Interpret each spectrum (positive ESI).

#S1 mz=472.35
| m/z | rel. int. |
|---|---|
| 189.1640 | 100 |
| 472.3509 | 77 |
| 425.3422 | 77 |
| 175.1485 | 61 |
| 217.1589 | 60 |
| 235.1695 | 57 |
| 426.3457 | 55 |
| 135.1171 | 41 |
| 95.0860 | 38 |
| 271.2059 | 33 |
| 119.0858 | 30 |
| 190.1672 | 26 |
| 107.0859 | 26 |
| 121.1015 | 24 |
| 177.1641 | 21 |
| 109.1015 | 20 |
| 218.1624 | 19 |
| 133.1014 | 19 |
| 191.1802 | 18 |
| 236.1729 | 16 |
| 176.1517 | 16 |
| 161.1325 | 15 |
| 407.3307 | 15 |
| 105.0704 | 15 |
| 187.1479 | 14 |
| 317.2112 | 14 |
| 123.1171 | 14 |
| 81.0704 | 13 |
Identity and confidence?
C30H47O4+; most likely C30H46O4 as [M+H]+. No structure assigned. What was isolated is the M+1 isotope of that ion. Estimated probability 0.70. tR 5.7 min.

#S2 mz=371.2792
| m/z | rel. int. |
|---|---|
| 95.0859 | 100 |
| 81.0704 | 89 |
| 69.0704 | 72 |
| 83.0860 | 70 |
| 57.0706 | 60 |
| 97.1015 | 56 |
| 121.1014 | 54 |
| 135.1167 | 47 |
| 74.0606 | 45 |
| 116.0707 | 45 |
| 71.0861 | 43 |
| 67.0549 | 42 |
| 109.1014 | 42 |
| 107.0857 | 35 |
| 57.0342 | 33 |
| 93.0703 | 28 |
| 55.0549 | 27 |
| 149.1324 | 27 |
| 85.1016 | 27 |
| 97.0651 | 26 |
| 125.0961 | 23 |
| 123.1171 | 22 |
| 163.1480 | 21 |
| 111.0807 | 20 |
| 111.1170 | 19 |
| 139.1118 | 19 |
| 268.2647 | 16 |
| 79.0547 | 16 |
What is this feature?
Fragments with one fitting formula: 163.1480 C12H19+, 149.1324 C11H17+, 116.0707 C5H10NO2+, 111.1170 C8H15+, 111.0807 C7H11O+, 109.1014 C8H13+, 107.0857 C8H11+, 97.1015 C7H13+, 97.0651 C6H9O+, 95.0859 C7H11+, 93.0703 C7H9+, 85.1016 C6H13+, 83.0860 C6H11+, 81.0704 C6H9+, 79.0547 C6H7+, 74.0606 C3H8NO+, 71.0861 C5H11+, 69.0704 C5H9+, 67.0549 C5H7+, 57.0706 C4H9+, 57.0342 C3H5O+, 55.0549 C4H7+. tR 5.6 min.

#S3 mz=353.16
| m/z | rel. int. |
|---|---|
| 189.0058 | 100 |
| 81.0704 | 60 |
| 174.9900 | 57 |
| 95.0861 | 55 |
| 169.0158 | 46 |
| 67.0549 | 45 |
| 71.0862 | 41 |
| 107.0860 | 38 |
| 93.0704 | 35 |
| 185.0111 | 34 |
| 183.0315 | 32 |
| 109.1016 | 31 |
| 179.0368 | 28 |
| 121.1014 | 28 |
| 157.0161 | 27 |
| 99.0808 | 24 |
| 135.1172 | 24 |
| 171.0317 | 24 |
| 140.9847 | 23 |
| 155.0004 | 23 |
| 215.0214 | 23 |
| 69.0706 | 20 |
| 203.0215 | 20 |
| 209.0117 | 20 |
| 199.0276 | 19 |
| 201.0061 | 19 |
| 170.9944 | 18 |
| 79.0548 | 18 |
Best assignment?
Fragments with one fitting formula: 109.1016 C8H13+, 107.0860 C8H11+, 99.0808 C6H11O+, 95.0861 C7H11+, 93.0704 C7H9+, 81.0704 C6H9+, 79.0548 C6H7+, 71.0862 C5H11+, 69.0706 C5H9+, 67.0549 C5H7+. tR 5.7 min.

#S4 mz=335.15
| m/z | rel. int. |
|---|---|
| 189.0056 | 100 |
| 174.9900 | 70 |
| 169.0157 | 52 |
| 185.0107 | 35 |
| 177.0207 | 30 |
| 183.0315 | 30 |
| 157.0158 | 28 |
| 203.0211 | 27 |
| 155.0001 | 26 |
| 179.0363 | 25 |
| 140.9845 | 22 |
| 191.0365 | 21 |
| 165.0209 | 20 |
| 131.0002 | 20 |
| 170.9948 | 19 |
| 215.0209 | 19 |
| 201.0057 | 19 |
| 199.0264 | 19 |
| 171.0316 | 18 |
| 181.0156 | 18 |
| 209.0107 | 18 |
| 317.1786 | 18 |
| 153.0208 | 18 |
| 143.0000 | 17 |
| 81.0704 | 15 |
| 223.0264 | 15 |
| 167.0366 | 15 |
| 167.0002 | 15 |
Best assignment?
Reads as nickel adduct ion (NiC16H27N3O+). Estimated probability 0.84. tR 5.7 min.

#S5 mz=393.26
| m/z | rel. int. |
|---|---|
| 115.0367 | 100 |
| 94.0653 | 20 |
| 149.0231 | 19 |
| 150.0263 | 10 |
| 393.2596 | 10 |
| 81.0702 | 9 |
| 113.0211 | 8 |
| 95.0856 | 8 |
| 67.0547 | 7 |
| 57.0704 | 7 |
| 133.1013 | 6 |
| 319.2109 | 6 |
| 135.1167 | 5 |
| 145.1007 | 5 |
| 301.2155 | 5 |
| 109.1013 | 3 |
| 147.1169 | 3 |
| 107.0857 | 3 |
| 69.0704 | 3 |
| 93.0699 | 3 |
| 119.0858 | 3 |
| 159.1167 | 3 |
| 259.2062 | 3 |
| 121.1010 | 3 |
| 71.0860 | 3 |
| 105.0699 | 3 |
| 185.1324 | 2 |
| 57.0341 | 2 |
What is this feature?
Fragments with one fitting formula: 95.0856 C7H11+, 94.0653 C6H8N+, 81.0702 C6H9+, 67.0547 C5H7+, 57.0704 C4H9+. tR 5.5 min.

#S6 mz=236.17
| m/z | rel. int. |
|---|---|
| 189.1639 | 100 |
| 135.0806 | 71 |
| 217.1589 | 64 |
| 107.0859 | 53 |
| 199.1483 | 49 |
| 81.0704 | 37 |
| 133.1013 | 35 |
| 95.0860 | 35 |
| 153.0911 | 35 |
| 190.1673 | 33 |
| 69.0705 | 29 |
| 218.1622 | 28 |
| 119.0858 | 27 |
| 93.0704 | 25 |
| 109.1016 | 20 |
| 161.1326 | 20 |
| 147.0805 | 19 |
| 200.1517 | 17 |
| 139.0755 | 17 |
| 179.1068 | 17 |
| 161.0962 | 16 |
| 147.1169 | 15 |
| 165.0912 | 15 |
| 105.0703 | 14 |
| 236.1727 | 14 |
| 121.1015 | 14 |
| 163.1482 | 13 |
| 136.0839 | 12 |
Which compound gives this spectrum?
Unassigned. tR 5.6 min.

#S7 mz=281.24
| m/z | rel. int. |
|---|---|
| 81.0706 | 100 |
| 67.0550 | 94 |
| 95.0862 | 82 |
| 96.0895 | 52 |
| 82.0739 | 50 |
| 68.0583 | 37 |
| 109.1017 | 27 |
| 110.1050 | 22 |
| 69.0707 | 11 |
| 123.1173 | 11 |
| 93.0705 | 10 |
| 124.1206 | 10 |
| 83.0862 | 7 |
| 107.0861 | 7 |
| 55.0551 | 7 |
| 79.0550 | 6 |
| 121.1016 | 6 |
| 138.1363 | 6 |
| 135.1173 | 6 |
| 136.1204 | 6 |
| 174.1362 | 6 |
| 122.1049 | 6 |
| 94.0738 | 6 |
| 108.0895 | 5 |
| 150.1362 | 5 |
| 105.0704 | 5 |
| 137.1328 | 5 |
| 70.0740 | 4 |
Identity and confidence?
Fragments with one fitting formula: 81.0706 C6H9+, 79.0550 C6H7+, 69.0707 C5H9+, 67.0550 C5H7+, 55.0551 C4H7+. tR 5.7 min.

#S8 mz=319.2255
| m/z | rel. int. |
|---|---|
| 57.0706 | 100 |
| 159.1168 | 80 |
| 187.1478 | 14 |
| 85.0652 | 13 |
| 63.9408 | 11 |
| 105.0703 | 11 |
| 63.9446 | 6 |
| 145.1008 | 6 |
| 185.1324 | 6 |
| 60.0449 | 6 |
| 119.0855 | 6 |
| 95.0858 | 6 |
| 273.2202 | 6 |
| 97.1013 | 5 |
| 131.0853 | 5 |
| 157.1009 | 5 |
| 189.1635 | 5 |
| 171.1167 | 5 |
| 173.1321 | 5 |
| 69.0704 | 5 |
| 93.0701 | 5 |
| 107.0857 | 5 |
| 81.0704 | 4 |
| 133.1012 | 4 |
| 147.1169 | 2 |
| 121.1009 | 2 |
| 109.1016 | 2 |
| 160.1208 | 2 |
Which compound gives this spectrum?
Fragments with one fitting formula: 131.0853 C10H11+, 119.0855 C9H11+, 105.0703 C8H9+, 97.1013 C7H13+, 95.0858 C7H11+, 85.0652 C5H9O+, 60.0449 C2H6NO+, 57.0706 C4H9+. tR 5.7 min.

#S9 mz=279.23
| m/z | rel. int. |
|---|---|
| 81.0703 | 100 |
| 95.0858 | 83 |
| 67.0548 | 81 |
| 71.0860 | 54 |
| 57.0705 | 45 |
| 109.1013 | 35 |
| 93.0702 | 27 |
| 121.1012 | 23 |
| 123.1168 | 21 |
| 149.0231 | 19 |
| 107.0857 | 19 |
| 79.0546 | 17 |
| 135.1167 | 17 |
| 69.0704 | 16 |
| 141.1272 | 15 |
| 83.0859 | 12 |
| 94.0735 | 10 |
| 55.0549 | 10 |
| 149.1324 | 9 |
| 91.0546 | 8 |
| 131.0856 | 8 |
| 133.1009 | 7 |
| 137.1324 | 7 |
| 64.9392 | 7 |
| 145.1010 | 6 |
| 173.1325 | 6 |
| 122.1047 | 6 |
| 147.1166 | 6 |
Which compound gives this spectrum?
Fragments with one fitting formula: 149.1324 C11H17+, 137.1324 C10H17+, 109.1013 C8H13+, 107.0857 C8H11+, 83.0859 C6H11+, 79.0546 C6H7+, 71.0860 C5H11+, 69.0704 C5H9+, 67.0548 C5H7+, 57.0705 C4H9+, 55.0549 C4H7+. tR 5.4 min.

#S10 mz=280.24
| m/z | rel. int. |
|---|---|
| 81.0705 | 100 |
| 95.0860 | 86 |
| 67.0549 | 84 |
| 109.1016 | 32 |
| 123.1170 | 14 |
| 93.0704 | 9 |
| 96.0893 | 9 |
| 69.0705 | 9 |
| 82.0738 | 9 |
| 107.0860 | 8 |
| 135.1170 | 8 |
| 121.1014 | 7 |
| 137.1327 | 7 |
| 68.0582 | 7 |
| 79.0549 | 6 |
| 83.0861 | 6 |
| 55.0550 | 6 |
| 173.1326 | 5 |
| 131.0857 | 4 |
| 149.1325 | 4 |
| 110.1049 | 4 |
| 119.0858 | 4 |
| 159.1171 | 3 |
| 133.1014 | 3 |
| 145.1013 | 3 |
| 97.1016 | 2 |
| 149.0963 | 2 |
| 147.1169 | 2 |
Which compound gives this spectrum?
Fragments with one fitting formula: 137.1327 C10H17+, 109.1016 C8H13+, 107.0860 C8H11+, 95.0860 C7H11+, 93.0704 C7H9+, 83.0861 C6H11+, 81.0705 C6H9+, 79.0549 C6H7+, 69.0705 C5H9+, 67.0549 C5H7+, 55.0550 C4H7+. tR 5.7 min.

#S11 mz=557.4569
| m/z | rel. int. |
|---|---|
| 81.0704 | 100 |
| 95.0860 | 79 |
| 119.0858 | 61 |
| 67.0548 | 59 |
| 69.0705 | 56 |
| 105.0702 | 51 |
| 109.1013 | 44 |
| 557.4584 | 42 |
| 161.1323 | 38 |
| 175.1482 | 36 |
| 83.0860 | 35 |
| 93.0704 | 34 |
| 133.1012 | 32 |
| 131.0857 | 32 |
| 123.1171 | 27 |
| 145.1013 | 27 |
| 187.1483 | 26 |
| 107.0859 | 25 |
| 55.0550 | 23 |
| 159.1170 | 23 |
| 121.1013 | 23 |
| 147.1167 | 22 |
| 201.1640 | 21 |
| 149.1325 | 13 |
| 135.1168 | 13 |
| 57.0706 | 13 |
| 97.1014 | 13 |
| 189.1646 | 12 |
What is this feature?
Fragments with one fitting formula: 161.1323 C12H17+, 149.1325 C11H17+, 131.0857 C10H11+, 119.0858 C9H11+, 109.1013 C8H13+, 107.0859 C8H11+, 105.0702 C8H9+, 97.1014 C7H13+, 95.0860 C7H11+, 93.0704 C7H9+, 83.0860 C6H11+, 81.0704 C6H9+, 69.0705 C5H9+, 67.0548 C5H7+, 57.0706 C4H9+, 55.0550 C4H7+. tR 5.7 min.

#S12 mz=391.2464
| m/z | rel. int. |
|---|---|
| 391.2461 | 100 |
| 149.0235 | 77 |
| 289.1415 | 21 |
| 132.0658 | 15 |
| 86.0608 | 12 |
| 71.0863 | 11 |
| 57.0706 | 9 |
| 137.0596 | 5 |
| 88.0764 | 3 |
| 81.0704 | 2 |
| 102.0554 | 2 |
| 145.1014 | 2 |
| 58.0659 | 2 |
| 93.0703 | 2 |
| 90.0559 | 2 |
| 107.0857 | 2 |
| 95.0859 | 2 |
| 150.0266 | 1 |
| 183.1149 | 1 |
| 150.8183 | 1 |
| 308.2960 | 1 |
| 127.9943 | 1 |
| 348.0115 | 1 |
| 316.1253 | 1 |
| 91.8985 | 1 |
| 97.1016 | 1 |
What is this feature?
Fragments with one fitting formula: 132.0658 C5H10NO3+, 86.0608 C4H8NO+, 71.0863 C5H11+, 57.0706 C4H9+. tR 5.4 min.

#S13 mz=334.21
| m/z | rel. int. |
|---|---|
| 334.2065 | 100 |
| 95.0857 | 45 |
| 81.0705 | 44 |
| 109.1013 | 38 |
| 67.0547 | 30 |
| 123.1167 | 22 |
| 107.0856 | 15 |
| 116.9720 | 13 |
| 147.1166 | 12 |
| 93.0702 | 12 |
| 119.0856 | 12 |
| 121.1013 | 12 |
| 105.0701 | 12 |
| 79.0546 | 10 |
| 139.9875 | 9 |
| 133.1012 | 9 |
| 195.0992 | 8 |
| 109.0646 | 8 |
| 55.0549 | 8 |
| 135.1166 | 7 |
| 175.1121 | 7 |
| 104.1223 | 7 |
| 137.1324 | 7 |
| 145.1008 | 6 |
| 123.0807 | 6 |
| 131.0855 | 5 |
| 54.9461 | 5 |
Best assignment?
Fragments with one fitting formula: 137.1324 C10H17+, 131.0855 C10H11+, 123.0807 C8H11O+, 119.0856 C9H11+, 109.1013 C8H13+, 107.0856 C8H11+, 105.0701 C8H9+, 95.0857 C7H11+, 93.0702 C7H9+, 81.0705 C6H9+, 79.0546 C6H7+, 67.0547 C5H7+, 55.0549 C4H7+. tR 5.5 min.

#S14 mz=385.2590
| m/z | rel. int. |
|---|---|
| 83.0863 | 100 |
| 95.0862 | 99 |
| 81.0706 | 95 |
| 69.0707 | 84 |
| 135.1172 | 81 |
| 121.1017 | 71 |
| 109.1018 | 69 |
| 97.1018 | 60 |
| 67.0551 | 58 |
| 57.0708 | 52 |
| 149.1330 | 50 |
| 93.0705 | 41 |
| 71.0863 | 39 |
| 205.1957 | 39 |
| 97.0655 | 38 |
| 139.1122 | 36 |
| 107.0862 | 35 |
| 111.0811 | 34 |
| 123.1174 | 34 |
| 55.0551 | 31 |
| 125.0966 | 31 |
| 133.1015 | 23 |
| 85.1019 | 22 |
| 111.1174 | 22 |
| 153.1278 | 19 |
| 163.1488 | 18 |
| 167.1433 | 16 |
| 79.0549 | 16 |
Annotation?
Fragments with one fitting formula: 163.1488 C12H19+, 153.1278 C10H17O+, 149.1330 C11H17+, 139.1122 C9H15O+, 125.0966 C8H13O+, 111.1174 C8H15+, 111.0811 C7H11O+, 109.1018 C8H13+, 107.0862 C8H11+, 97.1018 C7H13+, 97.0655 C6H9O+, 95.0862 C7H11+, 93.0705 C7H9+, 85.1019 C6H13+, 83.0863 C6H11+, 81.0706 C6H9+, 79.0549 C6H7+, 71.0863 C5H11+, 69.0707 C5H9+, 67.0551 C5H7+, 57.0708 C4H9+, 55.0551 C4H7+. tR 5.5 min.

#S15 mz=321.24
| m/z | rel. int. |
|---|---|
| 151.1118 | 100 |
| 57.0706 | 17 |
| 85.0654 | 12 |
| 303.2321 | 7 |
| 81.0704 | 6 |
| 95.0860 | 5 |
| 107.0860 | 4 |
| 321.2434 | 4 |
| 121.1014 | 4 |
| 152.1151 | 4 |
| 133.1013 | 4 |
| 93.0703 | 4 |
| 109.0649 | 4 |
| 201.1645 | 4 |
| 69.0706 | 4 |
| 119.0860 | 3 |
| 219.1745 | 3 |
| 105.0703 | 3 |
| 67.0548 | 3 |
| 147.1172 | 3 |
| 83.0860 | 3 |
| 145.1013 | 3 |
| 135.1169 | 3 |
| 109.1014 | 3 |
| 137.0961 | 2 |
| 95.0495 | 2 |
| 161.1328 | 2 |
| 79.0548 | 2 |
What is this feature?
Fragments with one fitting formula: 85.0654 C5H9O+, 81.0704 C6H9+, 57.0706 C4H9+. tR 5.7 min.

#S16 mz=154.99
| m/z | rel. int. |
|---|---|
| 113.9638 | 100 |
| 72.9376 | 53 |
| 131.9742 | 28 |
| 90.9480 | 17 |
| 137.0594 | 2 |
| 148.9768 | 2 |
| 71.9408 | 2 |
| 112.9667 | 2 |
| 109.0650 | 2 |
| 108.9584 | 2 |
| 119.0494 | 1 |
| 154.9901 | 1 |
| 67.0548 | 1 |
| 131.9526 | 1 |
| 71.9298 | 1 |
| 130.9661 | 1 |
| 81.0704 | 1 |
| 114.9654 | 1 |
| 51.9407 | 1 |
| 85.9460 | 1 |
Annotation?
Likely inorganic or metal-containing ion. Estimated probability 0.80. tR 5.5 min.

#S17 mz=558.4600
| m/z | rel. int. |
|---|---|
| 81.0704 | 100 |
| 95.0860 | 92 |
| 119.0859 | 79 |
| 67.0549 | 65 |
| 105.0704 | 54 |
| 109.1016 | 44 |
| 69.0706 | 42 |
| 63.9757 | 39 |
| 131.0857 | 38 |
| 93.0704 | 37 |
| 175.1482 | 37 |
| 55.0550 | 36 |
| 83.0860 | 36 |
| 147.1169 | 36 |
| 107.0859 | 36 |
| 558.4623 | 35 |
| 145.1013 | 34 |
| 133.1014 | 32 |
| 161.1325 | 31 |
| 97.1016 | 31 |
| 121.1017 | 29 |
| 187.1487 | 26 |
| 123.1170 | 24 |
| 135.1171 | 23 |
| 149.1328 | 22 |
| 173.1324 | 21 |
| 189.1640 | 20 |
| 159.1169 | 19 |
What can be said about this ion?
Best ion formula, uncertain: C36H61O4+. What was isolated is the M+1 isotope of that ion. Estimated probability 0.88. tR 5.7 min.

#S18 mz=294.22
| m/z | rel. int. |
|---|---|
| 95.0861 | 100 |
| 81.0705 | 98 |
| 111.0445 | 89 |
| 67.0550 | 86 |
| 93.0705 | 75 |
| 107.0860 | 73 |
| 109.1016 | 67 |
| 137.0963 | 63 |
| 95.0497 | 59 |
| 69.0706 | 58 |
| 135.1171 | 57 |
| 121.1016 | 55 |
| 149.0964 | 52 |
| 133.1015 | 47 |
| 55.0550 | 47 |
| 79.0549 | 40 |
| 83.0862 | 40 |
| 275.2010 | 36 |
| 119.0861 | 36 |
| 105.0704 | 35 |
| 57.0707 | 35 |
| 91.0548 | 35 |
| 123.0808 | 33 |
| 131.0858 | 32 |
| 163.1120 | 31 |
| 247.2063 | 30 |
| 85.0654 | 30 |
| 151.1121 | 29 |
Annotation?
Fragments with one fitting formula: 131.0858 C10H11+, 119.0861 C9H11+, 111.0445 C6H7O2+, 109.1016 C8H13+, 107.0860 C8H11+, 105.0704 C8H9+, 95.0861 C7H11+, 95.0497 C6H7O+, 93.0705 C7H9+, 91.0548 C7H7+, 85.0654 C5H9O+, 83.0862 C6H11+, 81.0705 C6H9+, 79.0549 C6H7+, 69.0706 C5H9+, 67.0550 C5H7+, 57.0707 C4H9+, 55.0550 C4H7+. Commonly read as 91.0548 (benzyl or tropylium), though other structures fit. tR 5.5 min.

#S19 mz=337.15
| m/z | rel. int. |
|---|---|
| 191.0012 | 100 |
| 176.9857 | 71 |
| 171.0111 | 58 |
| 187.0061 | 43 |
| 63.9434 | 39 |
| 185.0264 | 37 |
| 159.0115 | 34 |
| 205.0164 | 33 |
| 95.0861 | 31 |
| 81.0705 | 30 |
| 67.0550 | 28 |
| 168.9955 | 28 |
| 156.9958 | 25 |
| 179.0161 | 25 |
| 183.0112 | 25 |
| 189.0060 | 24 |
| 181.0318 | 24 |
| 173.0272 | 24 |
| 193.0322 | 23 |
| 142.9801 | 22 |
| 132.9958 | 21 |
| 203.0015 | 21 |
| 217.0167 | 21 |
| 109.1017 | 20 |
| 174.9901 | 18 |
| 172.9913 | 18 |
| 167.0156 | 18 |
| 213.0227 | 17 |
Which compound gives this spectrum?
Fragments with one fitting formula: 109.1017 C8H13+, 95.0861 C7H11+, 81.0705 C6H9+, 67.0550 C5H7+. tR 5.7 min.

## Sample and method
Organism or sample type: Euphorbiaceae
Instrument: Q-Exactive Plus
Study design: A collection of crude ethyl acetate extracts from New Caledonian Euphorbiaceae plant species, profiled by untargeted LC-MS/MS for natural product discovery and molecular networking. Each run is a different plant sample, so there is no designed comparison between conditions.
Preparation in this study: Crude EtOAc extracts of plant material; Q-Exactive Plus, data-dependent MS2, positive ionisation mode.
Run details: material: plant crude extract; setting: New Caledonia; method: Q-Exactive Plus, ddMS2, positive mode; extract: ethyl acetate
Project: New Caledonian Euphorbiaceae part1
Tags: euphorbiaceae, new-caledonia
